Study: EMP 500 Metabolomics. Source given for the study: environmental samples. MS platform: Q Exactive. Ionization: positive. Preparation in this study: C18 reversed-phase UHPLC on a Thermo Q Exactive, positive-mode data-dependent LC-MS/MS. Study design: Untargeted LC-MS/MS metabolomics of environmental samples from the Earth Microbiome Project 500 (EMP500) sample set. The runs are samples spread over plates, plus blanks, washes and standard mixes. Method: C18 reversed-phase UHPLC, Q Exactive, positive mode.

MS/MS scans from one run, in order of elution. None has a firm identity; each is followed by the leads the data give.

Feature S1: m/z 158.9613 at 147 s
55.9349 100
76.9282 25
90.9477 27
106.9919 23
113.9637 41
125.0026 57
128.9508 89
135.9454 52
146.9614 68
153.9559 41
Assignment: Likely inorganic or metal-containing ion.

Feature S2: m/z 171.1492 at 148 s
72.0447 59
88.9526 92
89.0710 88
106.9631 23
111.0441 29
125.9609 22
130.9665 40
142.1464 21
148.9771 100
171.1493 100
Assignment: Ion C9H19N2O+, likely [M+H]+ of C9H18N2O; structure open. Much of the strong signal is not assigned to this ion.

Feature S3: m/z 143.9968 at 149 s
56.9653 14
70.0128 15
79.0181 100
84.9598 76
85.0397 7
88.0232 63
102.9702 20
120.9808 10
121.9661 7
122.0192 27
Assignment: Small ions: 79.0181 C5H3O+.

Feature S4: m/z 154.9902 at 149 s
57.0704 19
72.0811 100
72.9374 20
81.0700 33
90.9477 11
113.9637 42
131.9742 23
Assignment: Likely iron adduct ion: FeC4H7N2O+.

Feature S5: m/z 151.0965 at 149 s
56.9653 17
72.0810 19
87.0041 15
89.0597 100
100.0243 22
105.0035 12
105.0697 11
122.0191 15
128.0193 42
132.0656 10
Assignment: Ion C6H15O4+, likely [M+H]+ of C6H14O4; structure open. Much of the strong signal is not assigned to this ion.

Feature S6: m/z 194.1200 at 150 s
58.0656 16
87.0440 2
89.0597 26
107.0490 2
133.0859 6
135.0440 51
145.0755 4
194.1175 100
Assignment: Ion C11H16NO2+, likely [M+H]+ of C11H15NO2; structure open.
Candidates for C11H15NO2 [M+H]+, with the chance of each: Butyl 4-aminobenzoate, CCCCOC(=O)c1ccc(N)cc1 0.20; pentyl pyridine-4-carboxylate, CCCCCOC(=O)c1ccncc1 0.04; other 0.76
Peaks: 194.1175 = precursor; 135.0440 = C8H7O2+ loss of C3H9N; 107.0490 = C7H7O+ loss of C4H9NO; 87.0440 = C4H7O2+; 58.0656 = C3H8N+

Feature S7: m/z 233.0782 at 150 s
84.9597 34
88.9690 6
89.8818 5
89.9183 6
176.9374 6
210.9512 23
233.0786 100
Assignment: Ion formula C11H14NaO4+; adduct and structure open. This scan alone may not settle the call.

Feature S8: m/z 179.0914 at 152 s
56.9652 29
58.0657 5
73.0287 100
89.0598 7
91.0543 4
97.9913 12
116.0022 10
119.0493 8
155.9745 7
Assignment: Ion formula probably C7H15O5+.
Candidates for C7H14O5 [M+H]+, with the chance of each: 2-[2-(2-hydroxyethoxy)ethoxy]ethyl formate, O=COCCOCCOCCO 0.40; other 0.60
Peaks: 89.0598 = C4H9O2+ loss of C3H6O3; 73.0287 = C3H5O2+
